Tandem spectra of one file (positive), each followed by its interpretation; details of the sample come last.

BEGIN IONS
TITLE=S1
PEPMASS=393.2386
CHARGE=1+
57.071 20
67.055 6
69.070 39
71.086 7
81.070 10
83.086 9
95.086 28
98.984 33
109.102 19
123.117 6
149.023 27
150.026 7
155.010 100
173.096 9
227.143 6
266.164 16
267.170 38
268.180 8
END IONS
Likely formula C19H37O6P ([M+H]+, ion C19H38O6P+). tR 842 s.
Peak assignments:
57.071 = C4H9+
67.055 = C5H7+
69.070 = C5H9+
71.086 = C5H11+
81.070 = C6H9+
83.086 = C6H11+
95.086 = C7H11+
98.984 = H4O4P+
109.102 = C8H13+
123.117 = C9H15+
149.023 = C8H5O3+
155.010 = C3H8O5P+
173.096 = C12H13O+
227.143 = C16H19O+
Candidates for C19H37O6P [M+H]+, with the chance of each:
CPA(16:0/0:0), CCCCCCCCCCCCCCCC(=O)OCC1COP(=O)(O)O1 (38%)
something else (62%)

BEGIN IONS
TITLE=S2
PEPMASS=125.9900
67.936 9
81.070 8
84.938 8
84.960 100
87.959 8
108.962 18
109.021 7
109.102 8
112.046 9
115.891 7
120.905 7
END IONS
Likely inorganic or metal-containing ion. tR 858 s.

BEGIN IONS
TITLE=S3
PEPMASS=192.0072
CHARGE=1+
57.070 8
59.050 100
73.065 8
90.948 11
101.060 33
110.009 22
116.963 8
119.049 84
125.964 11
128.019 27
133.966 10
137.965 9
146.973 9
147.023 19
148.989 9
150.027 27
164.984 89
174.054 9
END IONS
By mass alone: 59.050 C3H7O+. Formula: undetermined. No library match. tR 872 s.

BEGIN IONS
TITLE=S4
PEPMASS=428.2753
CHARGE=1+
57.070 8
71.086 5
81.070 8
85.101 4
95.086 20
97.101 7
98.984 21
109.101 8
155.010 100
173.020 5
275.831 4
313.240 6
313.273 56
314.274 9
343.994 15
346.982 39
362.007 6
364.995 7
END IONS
A weak lead: LPA 16:0, C19H39O7P, [M+NH4]+. tR 882 s.
Peak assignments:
57.070 = C4H9+
71.086 = C5H11+
81.070 = C6H9+
85.101 = C6H13+
95.086 = C7H11+
97.101 = C7H13+
98.984 = H4O4P+
109.101 = C8H13+
155.010 = C3H8O5P+

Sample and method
Listed for the study as a whole: Bacteria, Fungi
MS platform: Q Exactive Plus
Study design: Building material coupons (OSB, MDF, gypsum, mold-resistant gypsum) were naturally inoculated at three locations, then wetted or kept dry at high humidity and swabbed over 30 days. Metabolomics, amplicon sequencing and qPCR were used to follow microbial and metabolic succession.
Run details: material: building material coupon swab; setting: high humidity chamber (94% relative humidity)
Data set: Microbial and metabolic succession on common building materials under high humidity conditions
Keywords: metabolomics, built environment
